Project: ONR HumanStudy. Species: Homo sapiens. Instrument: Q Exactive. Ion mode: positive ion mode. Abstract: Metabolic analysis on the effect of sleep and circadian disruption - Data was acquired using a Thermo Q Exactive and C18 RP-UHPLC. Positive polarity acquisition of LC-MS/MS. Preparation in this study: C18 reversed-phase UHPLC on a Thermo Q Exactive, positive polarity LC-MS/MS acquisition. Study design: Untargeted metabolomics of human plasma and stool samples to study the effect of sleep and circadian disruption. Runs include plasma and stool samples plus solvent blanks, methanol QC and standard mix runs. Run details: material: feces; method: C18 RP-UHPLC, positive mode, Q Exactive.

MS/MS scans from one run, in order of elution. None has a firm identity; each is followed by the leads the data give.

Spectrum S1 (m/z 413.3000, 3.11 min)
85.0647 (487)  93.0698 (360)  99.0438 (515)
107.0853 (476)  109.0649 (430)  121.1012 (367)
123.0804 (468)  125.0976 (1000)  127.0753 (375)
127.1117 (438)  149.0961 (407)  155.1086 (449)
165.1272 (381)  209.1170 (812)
Fragments with one fitting formula: 121.1012 C9H13+, 107.0853 C8H11+, 93.0698 C7H9+. No formula scored well. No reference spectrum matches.

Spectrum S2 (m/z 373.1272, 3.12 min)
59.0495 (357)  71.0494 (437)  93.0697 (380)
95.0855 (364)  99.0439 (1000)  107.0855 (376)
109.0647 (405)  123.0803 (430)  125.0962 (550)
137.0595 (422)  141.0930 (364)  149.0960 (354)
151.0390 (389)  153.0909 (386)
Tentative formulas, best first: C20H21O7+, score 0.60. Under C20H21O7+: peaks explained: 153.0909 C9H13O2+, 151.0390 C8H7O3+, 149.0960 C10H13O+, 137.0595 C8H9O2+, 109.0647 C7H9O+, 107.0855 C8H11+, 99.0439 C5H7O2+, 95.0855 C7H11+, 93.0697 C7H9+, 71.0494 C4H7O+, 59.0495 C3H7O+. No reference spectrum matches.

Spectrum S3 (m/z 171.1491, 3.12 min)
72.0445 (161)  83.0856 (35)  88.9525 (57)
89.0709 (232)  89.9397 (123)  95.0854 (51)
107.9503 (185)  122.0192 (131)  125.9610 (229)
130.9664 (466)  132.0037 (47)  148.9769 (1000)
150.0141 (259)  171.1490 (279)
Ion formula probably C9H19N2O+. Some main peaks are unassigned, so the spectrum may be mixed.

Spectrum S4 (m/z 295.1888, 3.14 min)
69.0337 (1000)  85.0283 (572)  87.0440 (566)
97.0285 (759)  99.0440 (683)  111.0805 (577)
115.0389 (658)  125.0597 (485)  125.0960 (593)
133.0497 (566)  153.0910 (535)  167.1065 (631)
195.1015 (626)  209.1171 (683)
Tentative formulas, best first: C17H27O4+, score 0.56. If right, neutral C17H26O4, [M+H]+. Under C17H27O4+: fragments: 209.1171 C12H17O3+, 195.1015 C11H15O3+, 167.1065 C10H15O2+, 153.0910 C9H13O2+, 133.0497 C5H9O4+, 125.0597 C7H9O2+, 115.0389 C5H7O3+, 111.0805 C7H11O+, 99.0440 C5H7O2+, 97.0285 C5H5O2+, 87.0440 C4H7O2+, 85.0283 C4H5O2+, 69.0337 C4H5O+. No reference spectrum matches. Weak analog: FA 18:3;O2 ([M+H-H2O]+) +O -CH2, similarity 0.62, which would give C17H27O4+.

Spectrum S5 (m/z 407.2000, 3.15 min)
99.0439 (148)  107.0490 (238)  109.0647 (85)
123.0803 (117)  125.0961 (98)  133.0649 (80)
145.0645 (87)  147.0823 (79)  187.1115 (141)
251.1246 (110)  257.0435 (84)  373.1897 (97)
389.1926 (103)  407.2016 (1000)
Likely formula C20H32O7 ([M+Na]+, ion C20H32NaO7+). A better scan would help confirm this.
Peaks:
99.0439 = C5H7O2+
107.0490 = C7H7O+
109.0647 = C7H9O+
133.0649 = C9H9O+
145.0645 = C10H9O+
187.1115 = C13H15O+
251.1246 = C12H20NaO4+
389.1926 = C20H30NaO6+ (loss of H2O)
407.2016 = precursor

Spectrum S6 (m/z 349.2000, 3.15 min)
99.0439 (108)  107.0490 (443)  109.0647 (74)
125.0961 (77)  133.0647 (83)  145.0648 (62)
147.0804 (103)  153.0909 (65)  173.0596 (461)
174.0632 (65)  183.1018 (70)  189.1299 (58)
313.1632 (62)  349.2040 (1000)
Ion formula C20H29O5+; adduct and structure open. A better scan would help confirm this.
Peaks:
99.0439 = C5H7O2+
107.0490 = C7H7O+
109.0647 = C7H9O+
133.0647 = C9H9O+
145.0648 = C10H9O+
147.0804 = C10H11O+
153.0909 = C9H13O2+
173.0596 = C11H9O2+
183.1018 = C10H15O3+
349.2040 = precursor

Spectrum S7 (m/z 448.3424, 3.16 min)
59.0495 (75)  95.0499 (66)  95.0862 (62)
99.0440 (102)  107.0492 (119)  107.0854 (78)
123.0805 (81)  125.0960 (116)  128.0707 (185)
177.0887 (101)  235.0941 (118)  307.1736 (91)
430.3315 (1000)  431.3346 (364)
Ion formula probably C27H46NO4+.
Peaks:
59.0495 = C3H7O+
95.0499 = C6H7O+
95.0862 = C7H11+
99.0440 = C5H7O2+
107.0492 = C7H7O+
107.0854 = C8H11+
128.0707 = C6H10NO2+
430.3315 = C27H44NO3+ (loss of H2O)

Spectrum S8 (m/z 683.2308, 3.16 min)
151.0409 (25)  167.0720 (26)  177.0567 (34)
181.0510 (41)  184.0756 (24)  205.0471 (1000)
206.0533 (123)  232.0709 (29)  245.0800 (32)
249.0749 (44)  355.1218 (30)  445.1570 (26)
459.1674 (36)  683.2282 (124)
Likely formula C33H40O14 ([M+Na]+, ion C33H40NaO14+). Likely class: Furanoid lignans. This ion alone may not settle the call.
Peaks:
181.0510 = C9H9O4+
205.0471 = C9H10NaO4+
683.2282 = precursor

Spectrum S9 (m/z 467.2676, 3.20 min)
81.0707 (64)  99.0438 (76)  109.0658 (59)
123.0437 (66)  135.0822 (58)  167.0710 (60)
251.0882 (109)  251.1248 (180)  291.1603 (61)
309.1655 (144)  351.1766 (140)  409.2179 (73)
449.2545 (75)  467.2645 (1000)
Fragments with one fitting formula: 109.0658 C7H9O+, 81.0707 C6H9+. Tentative formulas, best first: C23H39N4O4S+, score 0.14. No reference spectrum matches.

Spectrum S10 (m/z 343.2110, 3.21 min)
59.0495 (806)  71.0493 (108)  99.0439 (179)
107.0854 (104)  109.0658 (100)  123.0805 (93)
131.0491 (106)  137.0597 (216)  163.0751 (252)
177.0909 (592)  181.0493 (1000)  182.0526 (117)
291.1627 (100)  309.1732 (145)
Likely formula C18H30O6 ([M+H]+, ion C18H31O6+). A better scan would help confirm this.
Peaks:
59.0495 = C3H7O+
71.0493 = C4H7O+
99.0439 = C5H7O2+
107.0854 = C8H11+
109.0658 = C7H9O+
131.0491 = C9H7O+
137.0597 = C8H9O2+
163.0751 = C10H11O2+
177.0909 = C11H13O2+
181.0493 = C9H9O4+

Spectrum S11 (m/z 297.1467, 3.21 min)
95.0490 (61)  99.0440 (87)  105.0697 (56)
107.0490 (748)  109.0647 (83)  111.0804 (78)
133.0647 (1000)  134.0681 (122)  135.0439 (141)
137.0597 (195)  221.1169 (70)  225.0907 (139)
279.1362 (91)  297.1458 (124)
Ion formula C19H21O3+; adduct and structure open. A better scan would help confirm this.
Peaks:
95.0490 = C6H7O+
99.0440 = C5H7O2+
105.0697 = C8H9+
107.0490 = C7H7O+
109.0647 = C7H9O+
111.0804 = C7H11O+
133.0647 = C9H9O+
135.0439 = C8H7O2+
137.0597 = C8H9O2+
221.1169 = C13H17O3+ (loss of C6H4)
225.0907 = C15H13O2+ (loss of C4H8O)
279.1362 = C19H19O2+ (loss of H2O)
297.1458 = precursor

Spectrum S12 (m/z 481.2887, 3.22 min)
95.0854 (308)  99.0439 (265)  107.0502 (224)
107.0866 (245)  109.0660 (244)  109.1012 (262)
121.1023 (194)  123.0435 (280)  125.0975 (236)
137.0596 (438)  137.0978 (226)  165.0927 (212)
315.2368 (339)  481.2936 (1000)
Fragments with one fitting formula: 121.1023 C9H13+, 109.1012 C8H13+, 109.0660 C7H9O+, 107.0866 C8H11+, 95.0854 C7H11+. No formula scored well. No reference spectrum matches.

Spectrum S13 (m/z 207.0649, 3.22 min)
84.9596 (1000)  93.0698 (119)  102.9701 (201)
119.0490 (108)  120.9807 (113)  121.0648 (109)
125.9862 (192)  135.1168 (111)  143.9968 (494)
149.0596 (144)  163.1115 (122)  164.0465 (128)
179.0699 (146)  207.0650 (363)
Ion formula probably C11H11O4+. Some main peaks are unassigned, so the spectrum may be mixed.

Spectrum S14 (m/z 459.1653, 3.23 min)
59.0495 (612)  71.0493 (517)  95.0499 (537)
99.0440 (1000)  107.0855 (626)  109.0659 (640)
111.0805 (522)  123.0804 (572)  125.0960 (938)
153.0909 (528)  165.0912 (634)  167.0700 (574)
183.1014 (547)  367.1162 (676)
Ion formula probably C24H27O9+. This ion alone may not settle the call.
Peaks:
59.0495 = C3H7O+
71.0493 = C4H7O+
95.0499 = C6H7O+
99.0440 = C5H7O2+
107.0855 = C8H11+
109.0659 = C7H9O+
111.0805 = C7H11O+
153.0909 = C9H13O2+
165.0912 = C10H13O2+
167.0700 = C9H11O3+
183.1014 = C10H15O3+
367.1162 = C21H19O6+ (loss of C3H8O3)

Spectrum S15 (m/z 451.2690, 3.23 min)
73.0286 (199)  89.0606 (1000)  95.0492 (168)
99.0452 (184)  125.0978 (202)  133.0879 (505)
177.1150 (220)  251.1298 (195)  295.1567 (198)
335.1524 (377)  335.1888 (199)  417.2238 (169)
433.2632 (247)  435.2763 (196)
Fragments with one fitting formula: 99.0452 C5H7O2+, 89.0606 C4H9O2+, 73.0286 C3H5O2+. Often a marker: 89.0606 (polyethylene glycol unit); isomers are possible. No formula scored well. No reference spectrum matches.

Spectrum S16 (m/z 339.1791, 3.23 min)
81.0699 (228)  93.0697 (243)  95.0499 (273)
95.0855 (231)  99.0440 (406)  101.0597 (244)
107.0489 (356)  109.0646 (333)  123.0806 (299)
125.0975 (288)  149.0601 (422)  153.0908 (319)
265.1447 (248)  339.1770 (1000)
Likely formula C18H26O6 ([M+H]+, ion C18H27O6+). A better scan would help confirm this.
Peaks:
81.0699 = C6H9+
93.0697 = C7H9+
95.0499 = C6H7O+
95.0855 = C7H11+
99.0440 = C5H7O2+
101.0597 = C5H9O2+
107.0489 = C7H7O+
109.0646 = C7H9O+
149.0601 = C9H9O2+
153.0908 = C9H13O2+
265.1447 = C15H21O4+ (loss of C3H6O2)
339.1770 = precursor

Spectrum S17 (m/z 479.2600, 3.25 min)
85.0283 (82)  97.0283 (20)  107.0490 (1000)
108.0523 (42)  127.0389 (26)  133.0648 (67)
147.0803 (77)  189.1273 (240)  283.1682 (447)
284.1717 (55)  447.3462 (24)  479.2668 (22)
Ion formula probably C26H39O8+. A better scan would help confirm this.
Peaks:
85.0283 = C4H5O2+
107.0490 = C7H7O+
133.0648 = C9H9O+
147.0803 = C10H11O+
189.1273 = C13H17O+
283.1682 = C19H23O2+
479.2668 = precursor

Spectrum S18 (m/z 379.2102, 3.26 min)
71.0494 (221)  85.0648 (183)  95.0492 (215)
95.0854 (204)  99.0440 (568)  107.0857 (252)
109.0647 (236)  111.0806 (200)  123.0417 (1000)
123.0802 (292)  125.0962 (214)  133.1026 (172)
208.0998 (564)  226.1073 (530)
Ion formula probably C19H32NaO6+. This ion alone may not settle the call.
Peaks:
71.0494 = C4H7O+
85.0648 = C5H9O+
95.0492 = C6H7O+
95.0854 = C7H11+
99.0440 = C5H7O2+
107.0857 = C8H11+
109.0647 = C7H9O+
111.0806 = C7H11O+
123.0417 = C5H8NaO2+

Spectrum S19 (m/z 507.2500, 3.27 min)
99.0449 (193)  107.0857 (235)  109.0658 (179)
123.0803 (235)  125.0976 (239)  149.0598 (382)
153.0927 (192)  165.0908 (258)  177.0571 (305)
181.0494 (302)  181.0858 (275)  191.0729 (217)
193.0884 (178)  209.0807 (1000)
Fragments with one fitting formula: 109.0658 C7H9O+, 107.0857 C8H11+, 99.0449 C5H7O2+. No formula scored well. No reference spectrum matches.

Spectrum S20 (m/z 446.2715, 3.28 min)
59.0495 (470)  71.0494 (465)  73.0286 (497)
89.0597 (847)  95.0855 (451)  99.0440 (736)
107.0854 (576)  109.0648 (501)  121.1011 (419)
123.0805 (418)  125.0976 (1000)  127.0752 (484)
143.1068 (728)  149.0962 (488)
Ion formula C22H40NO8+; adduct and structure open.
Peaks:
59.0495 = C3H7O+
71.0494 = C4H7O+
73.0286 = C3H5O2+
89.0597 = C4H9O2+
95.0855 = C7H11+
99.0440 = C5H7O2+
107.0854 = C8H11+
109.0648 = C7H9O+
121.1011 = C9H13+
127.0752 = C7H11O2+
143.1068 = C8H15O2+
149.0962 = C10H13O+

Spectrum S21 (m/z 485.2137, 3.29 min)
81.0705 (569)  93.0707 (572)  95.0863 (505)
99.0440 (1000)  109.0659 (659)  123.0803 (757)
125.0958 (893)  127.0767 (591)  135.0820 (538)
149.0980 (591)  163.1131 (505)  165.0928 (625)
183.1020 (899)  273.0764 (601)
Ion formula probably C25H34NaO8+. This ion alone may not settle the call.
Peaks:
81.0705 = C6H9+
93.0707 = C7H9+
95.0863 = C7H11+
99.0440 = C5H7O2+
109.0659 = C7H9O+
127.0767 = C7H11O2+
163.1131 = C11H15O+
183.1020 = C10H15O3+
273.0764 = C15H13O5+

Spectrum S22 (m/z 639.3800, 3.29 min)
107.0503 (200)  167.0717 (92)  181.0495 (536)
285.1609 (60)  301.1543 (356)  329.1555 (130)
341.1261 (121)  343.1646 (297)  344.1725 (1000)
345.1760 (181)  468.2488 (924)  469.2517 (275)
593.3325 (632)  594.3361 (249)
Likely formula C35H50N4O7 ([M+H]+, ion C35H51N4O7+). A better scan would help confirm this.
Peaks:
107.0503 = C7H7O+
285.1609 = C17H21N2O2+
301.1543 = C17H21N2O3+
329.1555 = C23H21O2+
343.1646 = C19H23N2O4+
468.2488 = C26H34N3O5+
593.3325 = C33H45N4O6+ (loss of C2H6O)

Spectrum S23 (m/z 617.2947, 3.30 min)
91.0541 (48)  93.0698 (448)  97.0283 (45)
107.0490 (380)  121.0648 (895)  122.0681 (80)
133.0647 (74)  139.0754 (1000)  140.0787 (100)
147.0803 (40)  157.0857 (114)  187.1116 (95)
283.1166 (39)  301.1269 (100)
Ion formula probably C33H45O11+.
Peaks:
91.0541 = C7H7+
93.0698 = C7H9+
97.0283 = C5H5O2+
107.0490 = C7H7O+
121.0648 = C8H9O+
133.0647 = C9H9O+
139.0754 = C8H11O2+
157.0857 = C8H13O3+
187.1116 = C13H15O+
301.1269 = C14H21O7+

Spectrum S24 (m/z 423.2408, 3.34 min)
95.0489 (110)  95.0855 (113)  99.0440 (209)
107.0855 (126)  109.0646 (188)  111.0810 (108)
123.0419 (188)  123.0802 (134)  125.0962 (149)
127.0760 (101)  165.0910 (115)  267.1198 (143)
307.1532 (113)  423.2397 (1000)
Ion formula probably C19H36NO9+.

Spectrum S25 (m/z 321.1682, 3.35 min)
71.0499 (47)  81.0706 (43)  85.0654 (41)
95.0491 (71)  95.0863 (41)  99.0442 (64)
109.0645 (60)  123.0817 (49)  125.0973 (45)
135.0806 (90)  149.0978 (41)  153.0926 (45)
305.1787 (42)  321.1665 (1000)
Ion formula probably C16H26NaO5+. A better scan would help confirm this.
Peaks:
71.0499 = C4H7O+
81.0706 = C6H9+
85.0654 = C5H9O+
95.0491 = C6H7O+
95.0863 = C7H11+
99.0442 = C5H7O2+
109.0645 = C7H9O+
321.1665 = precursor

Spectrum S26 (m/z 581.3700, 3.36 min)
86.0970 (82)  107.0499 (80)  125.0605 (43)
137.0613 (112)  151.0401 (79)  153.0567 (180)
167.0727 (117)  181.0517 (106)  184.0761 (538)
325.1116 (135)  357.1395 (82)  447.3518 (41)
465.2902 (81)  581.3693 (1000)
Fragments with one fitting formula: 125.0605 C7H9O2+, 86.0970 C5H12N+. No formula scored well. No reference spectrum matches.

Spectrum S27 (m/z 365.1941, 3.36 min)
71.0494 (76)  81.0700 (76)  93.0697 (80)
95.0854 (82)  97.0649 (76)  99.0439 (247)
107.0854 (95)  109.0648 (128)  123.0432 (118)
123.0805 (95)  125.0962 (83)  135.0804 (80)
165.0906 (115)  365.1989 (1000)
Ion formula probably C20H29O6+. This spectrum alone may not be enough to confirm it.
Peaks:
71.0494 = C4H7O+
81.0700 = C6H9+
93.0697 = C7H9+
95.0854 = C7H11+
97.0649 = C6H9O+
99.0439 = C5H7O2+
107.0854 = C8H11+
109.0648 = C7H9O+
123.0432 = C7H7O2+
165.0906 = C10H13O2+
365.1989 = precursor

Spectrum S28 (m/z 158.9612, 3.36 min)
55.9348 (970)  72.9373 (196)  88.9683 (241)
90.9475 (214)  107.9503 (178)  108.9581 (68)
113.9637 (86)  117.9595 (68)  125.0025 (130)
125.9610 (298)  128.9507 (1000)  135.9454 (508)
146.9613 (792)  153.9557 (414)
Likely inorganic or metal-containing ion.

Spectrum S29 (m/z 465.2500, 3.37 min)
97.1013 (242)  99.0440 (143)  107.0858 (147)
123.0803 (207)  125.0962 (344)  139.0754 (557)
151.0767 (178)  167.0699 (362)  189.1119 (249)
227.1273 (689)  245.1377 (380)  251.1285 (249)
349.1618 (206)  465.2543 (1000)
Ion formula probably C21H38NO10+.
